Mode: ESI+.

{"Id": "S1", "Pepmass": 472.3298, "mz_array": [472.329, 392.371, 377.349, 376.351, 375.345, 373.868, 354.315, 313.303, 245.102, 155.186, 153.103, 152.097, 151.119, 151.095, 133.101, 133.083, 89.061, 85.099], "intensity_array": [69, 122, 52, 208, 1000, 36, 41, 37, 35, 36, 47, 75, 40, 61, 41, 59, 114, 36], "annotation": ["precursor", "", "", "", "C22H47O4+ loss of H3NO3S", "", "", "", "", "", "", "", "", "C6H15O4+", "C10H13+", "", "", ""]}
ID: Best ion formula, uncertain: C22H50NO7S+. Another ion of the same compound would help confirm this. Confidence 0.85. Eluted at 7.8 min.

{"Id": "S2", "Pepmass": 516.3552, "mz_array": [441.353, 436.402, 421.378, 420.376, 419.373, 196.129, 195.123, 177.110, 151.098, 133.086], "intensity_array": [66, 82, 31, 155, 1000, 34, 135, 35, 37, 148], "annotation": ["", "", "", "", "C24H51O5+ loss of H3NO3S", "", "C8H19O5+", "", "", "C6H13O3+"]}
ID: Tentatively CCCCCCCCCCCCCCCCOCCOCCOCCOCCOS(=O)(=O)O or a related isomer (C24H50O8S, [M+NH4]+). Class: Organic sulfuric acids and derivatives. Confidence 0.61. Eluted at 7.8 min.
Ranked candidates for C24H50O8S [M+NH4]+: CCCCCCCCCCCCCCCCOCCOCCOCCOCCOS(=O)(=O)O (61%); other (39%)

{"Id": "S3", "Pepmass": 419.3739, "mz_array": [419.371, 417.395, 417.062, 358.120, 341.266, 314.307, 313.309, 290.130, 196.124, 195.124, 183.941, 151.097, 133.086, 90.977, 89.060, 85.099], "intensity_array": [1000, 119, 77, 56, 98, 91, 210, 107, 124, 303, 65, 84, 343, 138, 145, 119], "annotation": ["precursor", "", "", "", "", "", "C20H41O2+", "", "", "C8H19O5+", "", "C6H15O4+", "", "", "", ""]}
ID: Likely formula C24H50O5 ([M+H]+, ion C24H51O5+). Confidence 0.74. Eluted at 7.9 min.
Ranked candidates for C24H50O5 [M+H]+: 2-[2-[2-(2-hexadecoxyethoxy)ethoxy]ethoxy]ethanol, CCCCCCCCCCCCCCCCOCCOCCOCCOCCO (46%); other (54%)

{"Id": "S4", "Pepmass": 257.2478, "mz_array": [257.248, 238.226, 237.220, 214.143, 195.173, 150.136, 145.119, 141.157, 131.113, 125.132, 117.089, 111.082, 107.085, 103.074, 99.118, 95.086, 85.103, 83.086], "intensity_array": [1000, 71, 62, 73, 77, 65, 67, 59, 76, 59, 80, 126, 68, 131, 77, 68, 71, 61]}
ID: Ion formula C16H33O2+; adduct and structure open. Eluted at 7.9 min.

{"Id": "S5", "Pepmass": 239.2372, "mz_array": [227.944, 137.126, 95.086, 83.084], "intensity_array": [447, 390, 1000, 471], "annotation": ["", "", "C7H11+", "C6H11+"]}
ID: Best ion formula, uncertain: C16H31O+. May be an in-source fragment. Confidence 0.89. Eluted at 7.9 min.

{"Id": "S6", "Pepmass": 301.2736, "mz_array": [283.264, 240.238, 239.238, 237.224, 221.228, 151.144, 142.853, 137.132, 125.131, 123.117, 113.131, 111.120, 109.099, 107.085, 100.124, 99.118, 95.086, 81.070], "intensity_array": [242, 280, 1000, 75, 151, 168, 81, 117, 117, 143, 87, 128, 102, 75, 72, 125, 185, 159], "annotation": ["C18H35O2+ loss of H2O", "", "C16H31O+ loss of C2H6O2", "", "C16H29+ loss of C2H8O3", "", "", "C10H17+", "C9H17+", "C9H15+", "", "", "", "C8H11+", "", "C7H15+", "C7H11+", "C6H9+"]}
ID: Tentatively 2-Hydroxyethyl palmitate, CCCCCCCCCCCCCCCC(=O)OCCO or a related isomer (C18H36O3, [M+H]+). Confidence 0.64. Eluted at 8.0 min.
Ranked candidates for C18H36O3 [M+H]+: 2-Hydroxyethyl palmitate, CCCCCCCCCCCCCCCC(=O)OCCO (64%); other (36%)

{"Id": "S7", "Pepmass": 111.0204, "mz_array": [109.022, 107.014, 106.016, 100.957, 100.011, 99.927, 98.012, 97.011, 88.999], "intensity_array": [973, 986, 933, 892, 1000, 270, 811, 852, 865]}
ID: Best ion formula, uncertain: C2H8O3P+. This scan alone may not settle the call. Much of the strong signal is not assigned to this ion. Eluted at 8.2 min.

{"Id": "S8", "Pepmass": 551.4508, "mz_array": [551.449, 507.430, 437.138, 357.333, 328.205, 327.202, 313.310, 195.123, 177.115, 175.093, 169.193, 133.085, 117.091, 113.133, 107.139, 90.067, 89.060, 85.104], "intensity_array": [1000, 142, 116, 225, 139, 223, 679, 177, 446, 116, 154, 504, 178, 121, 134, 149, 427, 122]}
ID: Best ion formula, uncertain: C30H63O8+. Eluted at 8.3 min.

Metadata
Organism listed for the study: Homo sapiens
Acquired on: maXis
Study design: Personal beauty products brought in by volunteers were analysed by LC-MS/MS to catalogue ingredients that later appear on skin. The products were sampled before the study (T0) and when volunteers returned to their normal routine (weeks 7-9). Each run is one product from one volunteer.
Material: personal beauty product
Method: UPLC-Q-TOF maXis positive mode
Dataset: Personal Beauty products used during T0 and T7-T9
